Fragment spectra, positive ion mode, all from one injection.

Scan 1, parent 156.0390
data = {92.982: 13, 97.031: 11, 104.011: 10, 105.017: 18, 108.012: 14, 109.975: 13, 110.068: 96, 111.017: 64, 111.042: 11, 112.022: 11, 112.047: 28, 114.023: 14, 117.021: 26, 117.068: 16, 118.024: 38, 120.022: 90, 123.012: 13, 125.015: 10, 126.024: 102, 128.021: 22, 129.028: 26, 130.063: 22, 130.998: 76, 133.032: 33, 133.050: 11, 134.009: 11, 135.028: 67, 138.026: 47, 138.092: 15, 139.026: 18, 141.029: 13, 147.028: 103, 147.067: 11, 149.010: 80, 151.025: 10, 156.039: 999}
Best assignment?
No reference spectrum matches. No formula scored well. Mass differences fit HCN to 129.028, CH3NO to 111.017. Small ions: 111.017 C4H3N2O2+, 105.017 C3H5O4+. Retention time: 14 s.

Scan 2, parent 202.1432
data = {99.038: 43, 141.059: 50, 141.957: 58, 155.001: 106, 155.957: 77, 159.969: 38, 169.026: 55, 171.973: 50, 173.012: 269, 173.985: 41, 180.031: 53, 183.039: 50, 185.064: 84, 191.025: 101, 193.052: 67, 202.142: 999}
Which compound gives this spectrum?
Composition C10H20NO3+; not identified further. This scan alone may not settle the call. Retention time: 32 s.

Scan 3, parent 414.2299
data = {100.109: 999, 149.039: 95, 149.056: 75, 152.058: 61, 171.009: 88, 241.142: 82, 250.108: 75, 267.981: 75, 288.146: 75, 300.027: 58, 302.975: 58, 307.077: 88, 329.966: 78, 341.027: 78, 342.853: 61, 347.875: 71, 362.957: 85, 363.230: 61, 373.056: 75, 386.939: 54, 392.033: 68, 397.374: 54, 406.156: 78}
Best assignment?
Tentative composition C18H32N5O6+. This ion alone may not settle the call. Much of the strong signal is not assigned to this ion. Retention time: 34 s.

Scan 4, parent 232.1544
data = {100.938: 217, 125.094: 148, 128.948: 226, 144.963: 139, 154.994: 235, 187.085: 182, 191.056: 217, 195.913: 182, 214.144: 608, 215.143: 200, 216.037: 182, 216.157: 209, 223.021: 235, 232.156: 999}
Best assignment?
Tentative composition C11H22NO4+. Retention time: 44 s.

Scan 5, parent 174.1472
data = {83.045: 47, 83.081: 142, 100.019: 54, 116.963: 52, 127.108: 47, 130.999: 57, 131.924: 75, 142.957: 54, 148.981: 85, 150.011: 44, 151.055: 101, 156.104: 62, 156.137: (999, "C9H18NO+ (loss of H2O)"), 157.143: 88, 158.145: 70, 165.017: 44, 174.147: (533, "C9H20NO2+ precursor")}
Annotation?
Tentative composition C9H20NO2+. (p = 0.58). Retention time: 60 s.

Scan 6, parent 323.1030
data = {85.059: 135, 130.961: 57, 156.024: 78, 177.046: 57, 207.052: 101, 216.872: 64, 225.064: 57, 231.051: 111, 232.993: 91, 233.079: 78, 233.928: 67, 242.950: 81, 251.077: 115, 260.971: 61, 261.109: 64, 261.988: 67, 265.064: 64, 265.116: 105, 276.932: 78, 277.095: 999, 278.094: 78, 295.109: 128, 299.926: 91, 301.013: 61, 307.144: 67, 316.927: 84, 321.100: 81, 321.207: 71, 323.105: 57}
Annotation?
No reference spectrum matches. No formula scored well. Mass differences fit CO to 295.109, CH2O2 to 277.095. Retention time: 117 s.

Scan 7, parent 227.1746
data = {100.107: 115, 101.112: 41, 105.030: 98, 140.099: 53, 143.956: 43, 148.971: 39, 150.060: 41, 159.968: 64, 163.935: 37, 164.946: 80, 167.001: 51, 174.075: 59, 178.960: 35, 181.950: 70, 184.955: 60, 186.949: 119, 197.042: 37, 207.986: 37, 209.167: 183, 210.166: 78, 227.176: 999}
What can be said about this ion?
Composition C12H23N2O2+; not identified further. This scan alone may not settle the call. Retention time: 117 s.

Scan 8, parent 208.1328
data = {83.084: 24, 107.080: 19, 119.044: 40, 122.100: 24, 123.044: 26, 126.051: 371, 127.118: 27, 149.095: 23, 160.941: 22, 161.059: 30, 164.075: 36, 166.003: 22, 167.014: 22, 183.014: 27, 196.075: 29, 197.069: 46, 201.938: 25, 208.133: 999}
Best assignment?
Tentative composition C12H18NO2+. Retention time: 147 s.

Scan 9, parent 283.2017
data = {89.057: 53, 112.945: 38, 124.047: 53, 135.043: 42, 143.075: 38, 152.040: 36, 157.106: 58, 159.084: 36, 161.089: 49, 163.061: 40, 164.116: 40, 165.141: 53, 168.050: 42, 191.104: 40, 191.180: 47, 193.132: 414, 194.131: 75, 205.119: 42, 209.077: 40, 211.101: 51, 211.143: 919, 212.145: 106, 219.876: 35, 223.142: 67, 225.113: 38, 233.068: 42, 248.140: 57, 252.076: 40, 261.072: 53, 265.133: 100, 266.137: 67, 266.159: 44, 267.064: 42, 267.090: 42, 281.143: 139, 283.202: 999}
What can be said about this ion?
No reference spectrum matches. Ranked ion formulas (unconfirmed): C15H27N2O3+ (score 0.26, explains 42%). Retention time: 149 s.

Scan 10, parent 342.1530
data = {99.036: 31, 111.037: 22, 111.075: 24, 123.077: (22, "C6H12NaO+"), 136.071: (18, "C6H11NNaO+"), 149.060: (19, "C9H9O2+"), 150.037: 20, 163.074: (163, "C10H11O2+"), 165.088: (25, "C8H14NaO2+"), 165.129: 21, 166.080: 27, 167.071: (24, "C9H11O3+"), 177.082: 22, 181.049: (48, "C9H9O4+"), 185.037: 30, 195.091: 23, 211.057: (54, "C8H12NaO5+"), 211.097: (49, "C11H15O4+"), 212.060: 23, 213.107: (19, "C9H18NaO4+"), 219.098: (20, "C11H16NaO3+"), 222.077: (21, "C11H12NO4+"), 235.092: (21, "C11H16NaO4+"), 244.130: 20, 246.109: 22, 253.139: (18, "C12H22NaO4+ (loss of C2H3NO3)"), 258.041: 20, 261.093: (42, "C9H18NaO7+ (loss of C5H7N)"), 271.835: 27, 283.145: 24, 293.114: 31, 296.083: 28, 306.021: 31, 340.142: 45, 340.180: 56, 342.153: (999, "C14H25NNaO7+ precursor")}
Best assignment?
Likely formula C14H25NO7 ([M+Na]+, ion C14H25NNaO7+). Class: Carboxylic acids and derivatives. This ion alone may not settle the call. (p = 0.88). Retention time: 166 s.

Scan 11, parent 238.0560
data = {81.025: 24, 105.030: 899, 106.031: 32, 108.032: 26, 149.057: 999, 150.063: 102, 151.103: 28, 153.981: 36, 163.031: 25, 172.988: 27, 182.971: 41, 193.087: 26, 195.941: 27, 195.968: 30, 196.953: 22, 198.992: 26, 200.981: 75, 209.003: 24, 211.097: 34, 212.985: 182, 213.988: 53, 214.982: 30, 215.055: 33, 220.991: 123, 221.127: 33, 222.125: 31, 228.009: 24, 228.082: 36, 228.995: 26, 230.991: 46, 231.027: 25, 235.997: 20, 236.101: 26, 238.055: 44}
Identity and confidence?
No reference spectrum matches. No formula scored well. Retention time: 176 s.

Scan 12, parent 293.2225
data = {99.044: (27, "C5H7O2+"), 123.113: 21, 149.057: 80, 149.139: 22, 157.119: 24, 161.063: 22, 173.132: (20, "C13H17+"), 181.098: (21, "C9H13N2O2+"), 191.078: 23, 191.145: 20, 193.133: (134, "C11H17N2O+"), 197.115: 21, 197.145: 30, 201.063: 24, 202.116: 23, 209.109: 22, 211.144: (225, "C11H19N2O2+ (loss of C6H10)"), 218.094: 25, 223.135: 25, 229.974: 29, 231.049: 22, 234.073: 19, 234.117: 29, 251.057: 24, 254.042: 18, 257.080: 18, 258.174: 21, 260.133: 19, 260.162: 21, 265.018: 20, 265.080: 45, 273.148: 21, 275.209: (42, "C17H27N2O+ (loss of H2O)"), 276.210: 20, 285.048: 29, 293.222: (999, "C17H29N2O2+ precursor")}
Annotation?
Tentative composition C17H29N2O2+. (p = 0.57). Retention time: 183 s.

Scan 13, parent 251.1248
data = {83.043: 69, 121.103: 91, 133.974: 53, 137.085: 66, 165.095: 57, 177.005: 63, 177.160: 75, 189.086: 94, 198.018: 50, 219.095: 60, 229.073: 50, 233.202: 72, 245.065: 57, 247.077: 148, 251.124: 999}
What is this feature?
Tentative composition C14H19O4+. This scan alone may not settle the call. Retention time: 194 s.

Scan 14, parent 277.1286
data = {99.049: 32, 108.083: 18, 111.076: 15, 113.094: 16, 129.015: 21, 133.043: 102, 135.090: 17, 139.002: 51, 157.049: (999, "C7H9O4+"), 158.052: 118, 159.096: 22, 162.090: 24, 167.992: 14, 172.123: 26, 175.111: 18, 176.013: 25, 185.038: 28, 203.087: 208, 204.084: 14, 212.062: 21, 213.081: 49, 213.924: 15, 214.991: 26, 217.098: 28, 218.058: 29, 219.091: 17, 222.159: 21, 225.074: 16, 226.027: 21, 245.029: 24, 246.124: 22, 247.112: 20, 247.173: 17, 259.204: 19, 268.096: 19, 272.098: 22}
Best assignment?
[M+H]+ of C12H20O7; best candidate, uncertain: Triethyl citrate, CCOC(=O)CC(O)(CC(=O)OCC)C(=O)OCC. This scan alone may not settle the call. (p = 0.51). Retention time: 196 s.
Candidates for C12H20O7 [M+H]+, with the chance of each: Triethyl citrate, CCOC(=O)CC(O)(CC(=O)OCC)C(=O)OCC, p=51%; something else, p=49%

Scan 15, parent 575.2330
data = {80.053: 140, 102.059: 82, 147.118: (68, "C11H15+"), 177.113: (65, "C8H17O4+"), 178.122: 80, 206.778: 80, 207.106: 119, 227.061: 87, 233.081: (102, "C13H13O4+"), 249.113: (68, "C14H17O4+"), 267.167: 80, 288.074: 87, 298.006: 75, 299.110: 999, 300.113: 87, 301.117: 106, 305.097: 82, 311.221: 80, 335.189: 167, 337.094: (186, "C9H21O13+"), 345.138: (80, "C12H25O11+"), 347.098: (77, "C14H19O10+"), 363.079: (63, "C10H19O14+"), 365.141: 225, 365.195: 82, 380.340: 70, 404.183: 87, 409.157: 63, 437.244: 80, 451.170: 75, 497.693: 65, 529.521: 68, 532.067: 99, 535.224: 77, 573.266: 143, 573.313: 65}
Best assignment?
Tentatively Triethyl citrate, CCOC(=O)CC(O)(CC(=O)OCC)C(=O)OCC or a related isomer (C12H20O7, [2M+Na]+). This ion alone may not settle the call. (p = 0.62). Retention time: 197 s.

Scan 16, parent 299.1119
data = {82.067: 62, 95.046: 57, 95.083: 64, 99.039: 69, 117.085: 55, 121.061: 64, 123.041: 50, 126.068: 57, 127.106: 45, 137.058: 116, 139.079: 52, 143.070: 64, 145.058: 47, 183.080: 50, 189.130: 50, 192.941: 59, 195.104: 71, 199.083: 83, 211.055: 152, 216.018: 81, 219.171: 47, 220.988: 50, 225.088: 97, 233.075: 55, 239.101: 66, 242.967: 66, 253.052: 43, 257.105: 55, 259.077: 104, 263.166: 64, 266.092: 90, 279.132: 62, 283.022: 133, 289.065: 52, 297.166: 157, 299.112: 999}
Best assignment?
Tentative composition C12H20NaO7+. This ion alone may not settle the call. Retention time: 198 s.

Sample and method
Organism or sample type: Homo sapiens
Instrument: maXis
Material: skin
Clinical group: healthy
Dataset: DrugMetabolism
